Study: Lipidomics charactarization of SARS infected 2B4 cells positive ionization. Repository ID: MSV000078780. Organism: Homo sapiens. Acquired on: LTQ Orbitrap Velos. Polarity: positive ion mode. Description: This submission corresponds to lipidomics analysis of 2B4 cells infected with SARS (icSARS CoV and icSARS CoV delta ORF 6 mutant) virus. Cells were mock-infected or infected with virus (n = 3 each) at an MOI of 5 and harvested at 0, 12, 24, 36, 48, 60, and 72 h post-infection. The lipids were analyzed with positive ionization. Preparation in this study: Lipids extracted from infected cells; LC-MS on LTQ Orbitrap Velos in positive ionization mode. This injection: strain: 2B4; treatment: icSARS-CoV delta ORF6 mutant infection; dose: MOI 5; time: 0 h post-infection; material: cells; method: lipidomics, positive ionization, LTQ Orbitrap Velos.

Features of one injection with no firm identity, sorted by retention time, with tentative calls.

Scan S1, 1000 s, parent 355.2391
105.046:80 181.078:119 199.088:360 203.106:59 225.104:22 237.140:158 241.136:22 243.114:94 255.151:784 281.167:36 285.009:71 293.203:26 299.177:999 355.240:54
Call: Probably not a sample metabolite as such: calcium adduct ion, CaC18H37NO3+.

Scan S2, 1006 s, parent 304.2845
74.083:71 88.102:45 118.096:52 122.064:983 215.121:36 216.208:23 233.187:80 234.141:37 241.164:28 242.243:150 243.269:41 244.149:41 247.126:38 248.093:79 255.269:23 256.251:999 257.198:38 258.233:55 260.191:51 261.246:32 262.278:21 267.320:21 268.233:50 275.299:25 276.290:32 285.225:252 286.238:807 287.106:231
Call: The ion is C17H38NO3+. A better scan would help confirm this. Much of the strong signal is not assigned to this ion.

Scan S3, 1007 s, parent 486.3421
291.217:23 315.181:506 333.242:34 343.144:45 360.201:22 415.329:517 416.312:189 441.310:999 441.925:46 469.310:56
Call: Tentative composition C26H48NO7+.
Structure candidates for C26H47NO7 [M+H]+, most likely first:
  CCOCCNC(=O)CCC(CC(=O)CCCCCCCCCCCCCCC(=O)O)C(=O)O 0.13
  other 0.87
Fragment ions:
  m/z 315.181 C16H27O6+ (loss of C10H21NO)
  m/z 441.310 C24H43NO6+•

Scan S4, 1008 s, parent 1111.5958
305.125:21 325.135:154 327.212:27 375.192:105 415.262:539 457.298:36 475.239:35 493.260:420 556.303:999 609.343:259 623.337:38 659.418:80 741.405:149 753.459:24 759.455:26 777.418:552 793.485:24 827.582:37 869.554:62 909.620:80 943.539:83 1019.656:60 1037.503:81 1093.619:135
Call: Tentative composition C56H93N2O16P2+. This ion alone may not settle the call.

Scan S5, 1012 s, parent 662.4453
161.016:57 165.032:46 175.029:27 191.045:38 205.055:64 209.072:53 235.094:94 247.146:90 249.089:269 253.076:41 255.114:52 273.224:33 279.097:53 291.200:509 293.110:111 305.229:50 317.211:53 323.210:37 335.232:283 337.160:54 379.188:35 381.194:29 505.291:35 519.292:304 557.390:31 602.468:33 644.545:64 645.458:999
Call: The ion is C34H64NO11+. A better scan would help confirm this. Much of the strong signal is not assigned to this ion.

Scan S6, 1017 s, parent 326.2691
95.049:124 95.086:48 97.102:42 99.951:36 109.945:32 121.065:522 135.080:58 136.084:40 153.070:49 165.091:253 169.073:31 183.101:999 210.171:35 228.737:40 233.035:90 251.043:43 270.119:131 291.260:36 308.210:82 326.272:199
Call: Tentative composition C19H36NO3+.
Structure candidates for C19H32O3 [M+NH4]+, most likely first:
  2-[2-(4-nonylphenoxy)ethoxy]ethanol, CCCCCCCCCc1ccc(OCCOCCO)cc1 0.28
  other 0.72
Fragment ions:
  m/z 95.049 C6H7O+
  m/z 95.086 C7H11+
  m/z 97.102 C7H13+
  m/z 121.065 C8H9O+
  m/z 135.080 C9H11O+ (loss of C10H25NO2)
  m/z 165.091 C10H13O2+ (loss of C9H23NO)
  m/z 183.101 C10H15O3+ (loss of C9H21N)
  m/z 326.272 precursor

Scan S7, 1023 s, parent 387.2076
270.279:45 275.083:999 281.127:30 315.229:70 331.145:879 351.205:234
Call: C24H32ClO2+; most likely C24H31ClO2 as [M+H]+. No structure assigned. Class: Prenol lipids.
Structure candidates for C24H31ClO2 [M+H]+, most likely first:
  CC(C)(C)C1=CC(=C2C=C(C(C)(C)C)C(=O)C(C(C)(C)C)=C2)C=C(Cl)C1=O 0.45
  other 0.55
Fragment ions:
  m/z 275.083 C16H16ClO2+ (loss of C8H16)
  m/z 331.145 C20H24ClO2+ (loss of C4H8)

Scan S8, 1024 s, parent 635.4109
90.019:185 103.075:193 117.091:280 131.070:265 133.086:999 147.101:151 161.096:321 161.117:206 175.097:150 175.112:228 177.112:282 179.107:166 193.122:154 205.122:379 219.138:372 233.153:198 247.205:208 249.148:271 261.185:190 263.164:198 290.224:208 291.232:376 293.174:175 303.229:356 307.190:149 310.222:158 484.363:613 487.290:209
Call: Low-mass fragments fit 161.117 C8H17O3+, 147.101 C7H15O3+, 133.086 C6H13O3+, 131.070 C6H11O3+, 117.091 C6H13O2+, 103.075 C5H11O2+. Possible markers: 133.086 (polyethylene glycol unit). Tentative formulas, best first: C31H59N2O11+ 0.15. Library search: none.

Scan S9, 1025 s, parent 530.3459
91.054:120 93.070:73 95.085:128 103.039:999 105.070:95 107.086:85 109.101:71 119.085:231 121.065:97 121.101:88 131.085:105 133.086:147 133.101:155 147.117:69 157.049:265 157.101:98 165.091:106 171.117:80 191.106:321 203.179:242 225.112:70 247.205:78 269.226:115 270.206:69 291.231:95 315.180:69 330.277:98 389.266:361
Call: Low-mass fragments fit 171.117 C13H15+, 157.101 C12H13+, 147.117 C11H15+, 133.101 C10H13+, 133.086 C6H13O3+, 131.085 C10H11+, 121.101 C9H13+, 121.065 C8H9O+, 119.085 C9H11+, 109.101 C8H13+, 107.086 C8H11+, 105.070 C8H9+, 103.039 C4H7O3+, 95.085 C7H11+, 93.070 C7H9+, 91.054 C7H7+. No formula scored well. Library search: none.

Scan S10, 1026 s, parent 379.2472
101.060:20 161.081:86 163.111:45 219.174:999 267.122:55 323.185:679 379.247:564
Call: Tentative composition C22H35O5+.
Structure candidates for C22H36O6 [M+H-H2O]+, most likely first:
  CC(C)(C)c1cc(CCC(=O)OCC(CO)(CO)CO)cc(C(C)(C)C)c1O 0.30
  other 0.70
Fragment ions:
  m/z 161.081 C7H13O4+
  m/z 163.111 C11H15O+
  m/z 219.174 C15H23O+ (loss of C7H12O4)
  m/z 267.122 C14H19O5+ (loss of C8H16)
  m/z 323.185 C18H27O5+ (loss of C4H8)
  m/z 379.247 precursor

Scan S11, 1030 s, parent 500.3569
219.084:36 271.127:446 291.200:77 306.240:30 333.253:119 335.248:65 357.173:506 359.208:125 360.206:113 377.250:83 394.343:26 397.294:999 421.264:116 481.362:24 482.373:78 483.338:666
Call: Tentative composition C27H50NO7+. A better scan would help confirm this. Much of the strong signal is not assigned to this ion.

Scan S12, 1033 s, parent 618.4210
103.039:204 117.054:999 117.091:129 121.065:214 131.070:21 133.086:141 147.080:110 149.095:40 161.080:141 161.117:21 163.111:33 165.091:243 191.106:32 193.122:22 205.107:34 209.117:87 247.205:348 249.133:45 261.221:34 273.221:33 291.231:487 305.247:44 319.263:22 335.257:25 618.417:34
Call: [M+NH4]+ of C32H56O10; a weak lead is CCCCCCCCCc1ccc(OCCOCCOCCOCCOCCOCCOCCOCC(=O)OC)cc1 or something close to it.
Structure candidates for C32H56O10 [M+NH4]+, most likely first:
  CCCCCCCCCc1ccc(OCCOCCOCCOCCOCCOCCOCCOCC(=O)OC)cc1 0.35
  CCCCCCCCCc1ccc(OCCOCCOCCOCCOCCOCCOCCOCCC(=O)O)cc1 0.23
  other 0.42
Fragment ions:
  m/z 103.039 C4H7O3+
  m/z 117.054 C5H9O3+
  m/z 117.091 C6H13O2+
  m/z 121.065 C8H9O+
  m/z 133.086 C6H13O3+
  m/z 147.080 C10H11O+
  m/z 161.080 C7H13O4+
  m/z 165.091 C10H13O2+
  m/z 209.117 C12H17O3+
  m/z 247.205 C17H27O+
  m/z 249.133 C11H21O6+
  m/z 291.231 C19H31O2+
  m/z 305.247 C20H33O2+
  m/z 618.417 precursor

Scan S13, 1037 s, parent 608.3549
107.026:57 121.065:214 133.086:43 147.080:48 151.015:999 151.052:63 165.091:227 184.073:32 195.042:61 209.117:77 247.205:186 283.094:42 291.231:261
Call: Tentative formulas, best first: C29H55NO10P+ 0.65. The first would be C29H54NO10P as [M+H]+. Under C29H55NO10P+: fragment formulas: 291.231 C19H31O2+, 283.094 C10H20O7P+, 247.205 C17H27O+, 209.117 C12H17O3+, 195.042 C6H12O5P+, 165.091 C10H13O2+, 151.052 C5H12O3P+, 151.015 C4H8O4P+, 147.080 C10H11O+, 133.086 C6H13O3+, 121.065 C8H9O+. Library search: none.

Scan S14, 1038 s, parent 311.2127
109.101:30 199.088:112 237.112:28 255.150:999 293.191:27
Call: C18H32O2P+; most likely C18H31O2P as [M+H]+. No structure assigned.
Structure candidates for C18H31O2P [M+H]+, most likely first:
  CC(C)(C)c1cc(C(C)(C)C)c(OPO)c(C(C)(C)C)c1 (in silico) 0.15
  other 0.85
Fragment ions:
  m/z 199.088 C10H16O2P+ (loss of C8H16)
  m/z 255.150 C14H24O2P+ (loss of C4H8)

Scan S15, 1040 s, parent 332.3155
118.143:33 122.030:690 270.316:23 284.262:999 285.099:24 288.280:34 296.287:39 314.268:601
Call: The ion is C19H42NO3+. A better scan would help confirm this. Much of the strong signal is not assigned to this ion.

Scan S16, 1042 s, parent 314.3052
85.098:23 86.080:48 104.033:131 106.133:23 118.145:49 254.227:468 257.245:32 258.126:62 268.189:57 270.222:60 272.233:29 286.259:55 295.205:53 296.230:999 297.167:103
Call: Tentative composition C19H40NO2+. Much of the strong signal is not assigned to this ion.

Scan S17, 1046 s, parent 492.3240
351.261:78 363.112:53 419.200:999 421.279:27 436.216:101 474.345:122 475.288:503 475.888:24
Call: Tentative composition C28H47NO4P+. A better scan would help confirm this. Much of the strong signal is not assigned to this ion.

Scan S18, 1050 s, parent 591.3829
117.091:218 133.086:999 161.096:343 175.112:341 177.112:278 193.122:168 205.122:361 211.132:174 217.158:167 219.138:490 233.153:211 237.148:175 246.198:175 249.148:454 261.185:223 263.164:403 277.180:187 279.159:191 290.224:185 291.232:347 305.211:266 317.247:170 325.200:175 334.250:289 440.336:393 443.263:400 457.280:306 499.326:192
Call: Low-mass fragments fit 133.086 C6H13O3+, 117.091 C6H13O2+. Possible markers: 133.086 (polyethylene glycol unit). Tentative formulas, best first: C29H55N2O10+ 0.18. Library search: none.

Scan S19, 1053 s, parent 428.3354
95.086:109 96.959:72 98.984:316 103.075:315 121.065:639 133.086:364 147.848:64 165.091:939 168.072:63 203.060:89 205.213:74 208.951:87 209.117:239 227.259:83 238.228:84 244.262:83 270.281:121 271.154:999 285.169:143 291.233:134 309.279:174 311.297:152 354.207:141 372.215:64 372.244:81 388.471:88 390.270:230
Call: C24H46NO5+; most likely C24H42O5 as [M+NH4]+. No structure assigned.
Fragment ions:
  m/z 95.086 C7H11+
  m/z 103.075 C5H11O2+
  m/z 121.065 C8H9O+
  m/z 165.091 C10H13O2+
  m/z 209.117 C12H17O3+
  m/z 271.154 C14H23O5+ (loss of C10H23N)
  m/z 285.169 C15H25O5+ (loss of C9H21N)
  m/z 309.279 C20H37O2+ (loss of C4H9NO3)
